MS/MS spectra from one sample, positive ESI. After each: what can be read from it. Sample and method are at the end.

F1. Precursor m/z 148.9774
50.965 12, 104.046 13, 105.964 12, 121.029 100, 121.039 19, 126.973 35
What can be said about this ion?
Reads as iron adduct ion (FeC3H6N2Na+). A better scan would help confirm this. The spectrum may be mixed. Eluted at 3.7 min. Energy setting: 30.

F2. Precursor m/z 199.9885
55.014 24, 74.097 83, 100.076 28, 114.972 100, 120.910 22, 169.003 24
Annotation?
Reads as iron adduct ion (FeC5H8N2O3+). A better scan would help confirm this. Eluted at 3.7 min. Energy setting: 30.

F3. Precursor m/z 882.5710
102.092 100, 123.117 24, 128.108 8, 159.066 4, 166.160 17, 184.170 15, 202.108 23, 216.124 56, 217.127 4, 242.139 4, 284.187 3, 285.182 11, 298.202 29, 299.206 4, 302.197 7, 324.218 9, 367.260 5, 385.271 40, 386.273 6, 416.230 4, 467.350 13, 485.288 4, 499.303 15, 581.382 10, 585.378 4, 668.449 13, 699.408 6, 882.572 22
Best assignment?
Fragments with one fitting formula: 166.160 C11H20N+, 128.108 C7H14NO+, 123.117 C9H15+, 102.092 C5H12NO+. No confident formula. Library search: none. Eluted at 3.7 min. Energy setting: 30.

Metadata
Organism: Acinetobacter johnsonii
Instrument: Thermo Orbitrap Exploris 120
Run details: strain: isolate F22; material: sterilized milk culture; treatment: psychrophilic isolate inoculated, 6.5 C for 10 days; method: positive ion mode; group: psychrophile; chromatography: Reversed phase; ACQUITY UPLC HSS T3 (150 x 2.1mm,1.8um)
Data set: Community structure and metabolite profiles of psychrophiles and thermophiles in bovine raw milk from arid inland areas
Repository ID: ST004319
